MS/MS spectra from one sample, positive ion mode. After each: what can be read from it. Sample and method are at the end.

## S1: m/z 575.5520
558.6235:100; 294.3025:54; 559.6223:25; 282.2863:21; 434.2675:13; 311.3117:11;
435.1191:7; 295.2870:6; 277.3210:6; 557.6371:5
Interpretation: Composition C37H71N2O2+; not identified further. A better scan would help confirm this. Some main peaks are unassigned, so the spectrum may be mixed. Retention time: 1456 s.

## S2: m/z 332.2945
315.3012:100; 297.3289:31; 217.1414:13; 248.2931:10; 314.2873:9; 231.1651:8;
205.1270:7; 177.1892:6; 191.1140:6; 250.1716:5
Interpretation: Ion formula probably C22H38NO+. A better scan would help confirm this. Some main peaks are unassigned, so the spectrum may be mixed. Retention time: 1549 s.

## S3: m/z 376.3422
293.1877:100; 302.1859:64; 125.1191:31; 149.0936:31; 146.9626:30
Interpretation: Ion formula probably C21H46NO4+. Retention time: 1830 s.

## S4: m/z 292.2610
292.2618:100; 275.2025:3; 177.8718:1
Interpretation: Ion formula probably C17H35NNaO+. This ion alone may not settle the call. Retention time: 1509 s.

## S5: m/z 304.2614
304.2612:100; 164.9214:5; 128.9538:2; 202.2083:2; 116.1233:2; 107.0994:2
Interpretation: Composition C18H35NNaO+; not identified further. This ion alone may not settle the call. Retention time: 1925 s.

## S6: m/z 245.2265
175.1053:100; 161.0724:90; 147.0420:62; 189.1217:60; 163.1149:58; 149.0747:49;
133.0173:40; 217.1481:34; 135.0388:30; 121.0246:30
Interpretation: Ion formula probably C18H29+. This ion alone may not settle the call. Some main peaks are unassigned, so the spectrum may be mixed. Retention time: 1341 s.

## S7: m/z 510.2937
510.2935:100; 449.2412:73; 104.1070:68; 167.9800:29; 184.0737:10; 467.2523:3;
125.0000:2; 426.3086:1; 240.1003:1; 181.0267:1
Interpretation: Low-mass fragments fit 104.1070 C5H14NO+. Formula candidates: C27H41N3NaO5+ (100% of fragment height). Retention time: 1610 s.

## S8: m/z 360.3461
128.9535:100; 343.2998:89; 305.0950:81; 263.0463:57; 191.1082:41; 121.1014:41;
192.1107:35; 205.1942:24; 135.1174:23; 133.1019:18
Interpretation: Ion formula probably C21H46NO3+. A better scan would help confirm this. Retention time: 1761 s.

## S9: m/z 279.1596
261.2578:100; 149.0237:85 <C8H5O3+ loss of C8H18O>; 95.0852:52 <C7H11+ loss of C9H12O4>; 262.2246:40; 109.1008:38 <C8H13+ loss of C8H10O4>; 261.2207:35;
97.1006:31 <C7H13+ loss of C9H10O4>; 121.1011:30 <C9H13+ loss of C7H10O4>; 135.1172:27 <C10H15+ loss of C6H8O4>; 244.2148:27
Interpretation: Ion C16H23O4+, likely [M+H]+ of C16H22O4; structure open. Class: Benzene and substituted derivatives. Retention time: 1892 s.
Structure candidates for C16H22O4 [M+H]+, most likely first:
- Dibutyl phthalate, CCCCOC(=O)c1ccccc1C(=O)OCCCC: 0.30
- Diisobutyl phthalate, CC(C)COC(=O)c1ccccc1C(=O)OCC(C)C: 0.11
- MEHP, CCCCC(CC)COC(=O)c1ccccc1C(=O)O: 0.05
- none of these: 0.54

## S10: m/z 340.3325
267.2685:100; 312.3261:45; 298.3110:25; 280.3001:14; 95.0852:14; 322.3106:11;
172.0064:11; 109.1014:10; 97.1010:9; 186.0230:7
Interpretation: Formula candidates: C20H42N3O+ (72% of fragment height). Top candidate: [M+H]+ of C20H41N3O. If C20H42N3O+: peaks explained: 298.3110 C19H40NO+, 280.3001 C19H38N+, 267.2685 C18H35O+, 109.1014 C8H13+, 97.1010 C7H13+, 95.0852 C7H11+. Retention time: 1463 s.

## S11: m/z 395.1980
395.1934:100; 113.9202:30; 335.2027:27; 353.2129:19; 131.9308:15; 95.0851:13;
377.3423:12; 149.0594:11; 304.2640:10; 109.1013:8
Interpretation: Low-mass fragments fit 109.1013 C8H13+, 95.0851 C7H11+. Retention time: 1486 s.

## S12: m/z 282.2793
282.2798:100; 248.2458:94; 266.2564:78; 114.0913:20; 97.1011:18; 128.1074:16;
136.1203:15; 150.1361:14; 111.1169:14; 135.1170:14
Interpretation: Composition C18H36NO+; not identified further. Some main peaks are unassigned, so the spectrum may be mixed. Retention time: 1658 s.

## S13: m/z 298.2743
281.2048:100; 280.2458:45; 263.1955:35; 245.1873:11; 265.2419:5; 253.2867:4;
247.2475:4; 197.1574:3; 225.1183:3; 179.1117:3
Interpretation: Composition C18H36NO2+; not identified further. A better scan would help confirm this. Some main peaks are unassigned, so the spectrum may be mixed. Retention time: 1503 s.

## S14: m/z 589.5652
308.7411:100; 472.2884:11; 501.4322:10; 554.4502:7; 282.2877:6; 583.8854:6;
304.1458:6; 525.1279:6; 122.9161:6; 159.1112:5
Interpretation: Ion formula probably C38H73N2O2+. A better scan would help confirm this. Some main peaks are unassigned, so the spectrum may be mixed. Retention time: 1537 s.

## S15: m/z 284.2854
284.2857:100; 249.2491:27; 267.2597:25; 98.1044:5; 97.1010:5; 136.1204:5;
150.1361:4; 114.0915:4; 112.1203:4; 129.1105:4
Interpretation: Losses from the precursor: NH3 to 267.2597, H2O + NH3 to 249.2491. Retention time: 1513 s.

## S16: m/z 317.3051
135.1170:100 <C10H15+ loss of C9H26O3>; 299.2739:82; 95.0857:74 <C7H11+>; 123.1167:74 <C9H15+ loss of C10H26O3>; 121.1013:72 <C9H13+ loss of C10H28O3>; 109.1006:65 <C8H13+>;
149.1331:50 <C11H17+ loss of C8H24O3>; 163.1482:47 <C12H19+ loss of C7H22O3>; 235.8336:40; 93.0544:40 <C3H9O3+>
Interpretation: A weak lead: MG O-16:0, C19H40O3, [M+H]+. Retention time: 1703 s.

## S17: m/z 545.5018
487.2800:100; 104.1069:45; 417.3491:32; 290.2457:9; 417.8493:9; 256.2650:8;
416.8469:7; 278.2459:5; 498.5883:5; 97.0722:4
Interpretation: Ion formula probably C33H66N2NaO2+. This ion alone may not settle the call. Some main peaks are unassigned, so the spectrum may be mixed. Retention time: 1420 s.

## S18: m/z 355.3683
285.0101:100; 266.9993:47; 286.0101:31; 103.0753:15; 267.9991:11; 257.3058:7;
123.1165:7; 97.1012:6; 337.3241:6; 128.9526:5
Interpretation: Likely siloxane background ion. Retention time: 1799 s.

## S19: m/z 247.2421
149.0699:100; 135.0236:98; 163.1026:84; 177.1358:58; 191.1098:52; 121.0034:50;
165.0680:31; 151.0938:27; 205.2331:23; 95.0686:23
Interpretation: Composition C18H31+; not identified further. A better scan would help confirm this. Some main peaks are unassigned, so the spectrum may be mixed. Retention time: 1636 s.

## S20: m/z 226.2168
226.2172:100 <precursor>; 191.1799:29 <C14H23+ loss of H2O + NH3>; 209.1905:26 <C14H25O+ loss of NH3>; 173.1329:10; 209.1539:9; 135.1172:7;
95.0854:7 <C7H11+ loss of C7H17NO>; 114.0915:7 <C6H12NO+ loss of C8H16>; 208.1698:7; 163.1484:6 <C12H19+ loss of C2H9NO>
Interpretation: A weak lead: FA 14:1 amide, C14H27NO, [M+H]+. Retention time: 1590 s.

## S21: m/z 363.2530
149.0236:100 <C8H5O3+>; 109.1015:7 <C8H13+>; 95.0853:7 <C7H11+>; 123.1169:7 <C9H15+>; 135.1173:6 <C10H15+>; 149.1327:5 <C11H17+>;
137.0955:4 <C9H13O+>; 121.1013:4; 163.1467:3; 230.0877:2
Interpretation: [M+H]+ of C22H34O4; a weak lead is Diheptyl phthalate, CCCCCCCOC(=O)c1ccccc1C(=O)OCCCCCCC or something close to it. Retention time: 1574 s.

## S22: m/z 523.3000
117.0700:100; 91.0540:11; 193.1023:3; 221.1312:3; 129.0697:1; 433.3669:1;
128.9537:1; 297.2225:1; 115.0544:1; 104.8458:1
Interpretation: Low-mass fragments fit 117.0700 C9H9+, 91.0540 C7H7+. Retention time: 1781 s.

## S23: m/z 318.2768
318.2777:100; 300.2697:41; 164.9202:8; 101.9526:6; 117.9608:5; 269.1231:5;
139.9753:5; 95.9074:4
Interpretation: Composition C19H37NNaO+; not identified further. This ion alone may not settle the call. Retention time: 1784 s.

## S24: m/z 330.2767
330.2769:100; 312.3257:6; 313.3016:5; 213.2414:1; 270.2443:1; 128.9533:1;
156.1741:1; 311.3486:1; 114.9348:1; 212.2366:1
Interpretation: Ion formula probably C20H37NNaO+. This ion alone may not settle the call. Retention time: 1663 s.

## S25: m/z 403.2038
347.1409:100 <C19H24O4P+ loss of C4H8>; 403.2036:82 <precursor>; 291.0782:40 <C15H16O4P+ loss of C8H16>; 197.0365:9 <C9H10O3P+>; 149.0595:2; 193.0872:1;
283.2632:1; 109.1008:1; 329.2413:1
Interpretation: Ion formula probably C23H32O4P+. Retention time: 1900 s.
Structure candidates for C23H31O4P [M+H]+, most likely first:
- Cc1cc2c(c(C(C)(C)C)c1)OP(=O)(O)Oc1c(cc(C)cc1C(C)(C)C)C2: 0.27
- none of these: 0.73

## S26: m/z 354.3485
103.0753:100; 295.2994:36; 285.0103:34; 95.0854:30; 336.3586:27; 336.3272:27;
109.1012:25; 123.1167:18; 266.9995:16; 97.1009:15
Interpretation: Low-mass fragments fit 123.1167 C9H15+, 109.1012 C8H13+, 103.0753 C5H11O2+, 97.1009 C7H13+, 95.0854 C7H11+. Retention time: 1646 s.

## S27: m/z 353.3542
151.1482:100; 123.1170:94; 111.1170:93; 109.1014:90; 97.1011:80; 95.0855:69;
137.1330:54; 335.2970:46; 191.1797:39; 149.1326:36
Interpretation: Low-mass fragments fit 151.1482 C11H19+, 149.1326 C11H17+, 137.1330 C10H17+, 123.1170 C9H15+, 111.1170 C8H15+, 109.1014 C8H13+, 97.1011 C7H13+, 95.0855 C7H11+. Retention time: 1558 s.

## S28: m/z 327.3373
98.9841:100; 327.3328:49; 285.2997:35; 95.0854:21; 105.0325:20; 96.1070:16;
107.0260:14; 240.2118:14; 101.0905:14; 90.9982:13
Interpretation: Composition C20H43N2O+; not identified further. A better scan would help confirm this. Retention time: 1508 s.

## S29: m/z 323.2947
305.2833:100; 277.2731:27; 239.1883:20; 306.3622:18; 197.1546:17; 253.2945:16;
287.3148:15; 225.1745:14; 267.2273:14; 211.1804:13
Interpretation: Ion C21H39O2+, likely [M+H]+ of C21H38O2; structure open. Some main peaks are unassigned, so the spectrum may be mixed. Retention time: 1717 s.

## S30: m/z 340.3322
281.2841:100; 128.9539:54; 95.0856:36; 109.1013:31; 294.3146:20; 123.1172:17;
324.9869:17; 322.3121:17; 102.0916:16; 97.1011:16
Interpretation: Low-mass fragments fit 123.1172 C9H15+, 109.1013 C8H13+, 102.0916 C5H12NO+, 97.1011 C7H13+, 95.0856 C7H11+. Retention time: 1544 s.

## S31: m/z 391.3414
149.0237:100; 149.0811:65 <C6H13O4+>; 131.0705:59 <C6H11O3+>; 167.0917:40 <C6H15O5+>; 133.0862:24; 115.0756:15 <C6H11O2+>;
119.0704:15 <C5H11O3+>; 93.0546:14 <C3H9O3+>; 167.0337:13; 101.0597:13 <C5H9O2+>
Interpretation: Ion C22H47O5+, likely [M+H]+ of C22H46O5; structure open. Retention time: 1584 s.
Structure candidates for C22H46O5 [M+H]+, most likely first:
- CC(C)CCCC(C)CCCC(C)CCCOCC(O)COCC(O)CO: 0.28
- 3-(3-hexadecoxy-2-hydroxypropoxy)propane-1,2-diol, CCCCCCCCCCCCCCCCOCC(O)COCC(O)CO: 0.13
- CCCCC(CC)COCC(O)COCC(O)COCC(CC)CCCC: 0.07
- none of these: 0.52

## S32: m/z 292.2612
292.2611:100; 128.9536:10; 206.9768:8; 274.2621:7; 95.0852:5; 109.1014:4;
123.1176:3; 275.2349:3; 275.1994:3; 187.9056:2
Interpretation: Ion formula probably C17H35NNaO+. This ion alone may not settle the call. Retention time: 1668 s.

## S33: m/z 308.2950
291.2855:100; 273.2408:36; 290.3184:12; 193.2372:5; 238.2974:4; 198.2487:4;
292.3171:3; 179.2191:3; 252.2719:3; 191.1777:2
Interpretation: Composition C20H38NO+; not identified further. A better scan would help confirm this. Some main peaks are unassigned, so the spectrum may be mixed. Retention time: 1727 s.

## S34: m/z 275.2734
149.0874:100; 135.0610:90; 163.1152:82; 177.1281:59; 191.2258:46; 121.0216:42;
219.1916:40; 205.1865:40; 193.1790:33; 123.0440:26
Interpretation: Composition C20H35+; not identified further. A better scan would help confirm this. Some main peaks are unassigned, so the spectrum may be mixed. Retention time: 1803 s.

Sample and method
Organism: Homo sapiens
Acquired on: LTQ Orbitrap Velos
Method: lipidomics, positive mode
Time: 12 hours
Material: Calu-3 2B4 cells
Treatment: mock infection
Data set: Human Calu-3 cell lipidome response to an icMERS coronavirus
